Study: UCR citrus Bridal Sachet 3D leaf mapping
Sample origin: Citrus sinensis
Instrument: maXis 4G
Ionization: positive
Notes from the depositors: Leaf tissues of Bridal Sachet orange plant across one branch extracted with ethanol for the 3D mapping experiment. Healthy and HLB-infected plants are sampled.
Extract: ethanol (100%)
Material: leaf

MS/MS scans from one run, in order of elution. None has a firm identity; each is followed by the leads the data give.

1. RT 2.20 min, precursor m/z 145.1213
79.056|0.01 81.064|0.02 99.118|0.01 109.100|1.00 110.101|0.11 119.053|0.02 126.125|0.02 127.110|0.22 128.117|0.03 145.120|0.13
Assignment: Ion C8H17O2+, likely [M+H]+ of C8H16O2; structure open. A better scan would help confirm this.
Candidates for C8H16O2 [M+H]+, with the chance of each: 2,2,3,4-tetramethyloxolan-3-ol, CC1COC(C)(C)C1(C)O, p=6% | 2,4,6-trimethyloxan-3-ol, CC1CC(C)C(O)C(C)O1, p=5% | 2,2,4-trimethyloxan-4-ol, CC1(O)CCOC(C)(C)C1, p=3% | other, p=86%
Peak formulas, by exact mass: 109.100: C8H13+ loss of 2 H2O | 145.120: precursor

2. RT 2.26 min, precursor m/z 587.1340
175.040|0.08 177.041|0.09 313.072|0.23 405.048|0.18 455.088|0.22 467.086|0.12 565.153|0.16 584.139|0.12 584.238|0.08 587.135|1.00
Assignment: Best ion formula, uncertain: C26H28NaO14+. A better scan would help confirm this.

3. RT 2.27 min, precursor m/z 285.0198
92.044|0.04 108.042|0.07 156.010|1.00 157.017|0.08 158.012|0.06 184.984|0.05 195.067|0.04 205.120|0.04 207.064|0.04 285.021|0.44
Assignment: Tentatively Sulfaclozine, Nc1ccc(S(=O)(=O)Nc2cncc(Cl)n2)cc1 or a related isomer (C10H9ClN4O2S, [M+H]+). Class: Benzene and substituted derivatives. A better scan would help confirm this.
Candidates for C10H9ClN4O2S [M+H]+, with the chance of each: Sulfachloropyridazine, Nc1ccc(S(=O)(=O)Nc2ccc(Cl)nn2)cc1, p=30% | Sulfaclozine, Nc1ccc(S(=O)(=O)Nc2cncc(Cl)n2)cc1, p=28% | other, p=42%

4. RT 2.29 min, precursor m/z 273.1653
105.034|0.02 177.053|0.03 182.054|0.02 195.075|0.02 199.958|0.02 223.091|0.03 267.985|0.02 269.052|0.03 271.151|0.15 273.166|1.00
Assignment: Best ion formula, uncertain: C12H26NaO5+. This ion alone may not settle the call.

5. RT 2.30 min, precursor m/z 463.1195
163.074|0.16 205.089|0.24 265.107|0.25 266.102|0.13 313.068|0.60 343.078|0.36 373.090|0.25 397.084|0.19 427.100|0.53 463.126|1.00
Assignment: Mass differences fit 2 H2O to 427.100. No formula scored well. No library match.

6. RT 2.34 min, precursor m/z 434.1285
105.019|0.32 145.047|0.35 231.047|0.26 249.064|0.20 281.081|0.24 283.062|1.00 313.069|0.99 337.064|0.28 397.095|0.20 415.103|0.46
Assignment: Best ion formula, uncertain: C17H24NO12+. A better scan would help confirm this.

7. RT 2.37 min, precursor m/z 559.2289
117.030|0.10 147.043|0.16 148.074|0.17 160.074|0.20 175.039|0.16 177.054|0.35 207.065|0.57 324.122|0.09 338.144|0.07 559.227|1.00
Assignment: Ion C28H35N2O10+, likely [M+H]+ of C28H34N2O10; structure open. A better scan would help confirm this.
Candidates for C28H34N2O10 [M+H]+, with the chance of each: CNCCc1c[nH]c2ccc(OC3OC(COC(=O)C=Cc4cc(OC)c(O)c(OC)c4)C(O)C(O)C3O)cc12 (in silico), p=12% | other, p=88%
Peak formulas, by exact mass: 117.030: C3H5N2O3+ | 147.043: C9H7O2+ | 148.074: C9H10NO+ | 175.039: C10H7O3+ | 177.054: C10H9O3+ | 207.065: C11H11O4+ | 324.122: C19H18NO4+ | 338.144: C13H24NO9+ | 559.227: precursor

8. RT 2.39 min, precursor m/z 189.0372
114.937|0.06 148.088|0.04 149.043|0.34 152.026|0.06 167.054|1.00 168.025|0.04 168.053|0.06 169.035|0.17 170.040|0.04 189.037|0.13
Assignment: Reads as siloxane background ion.
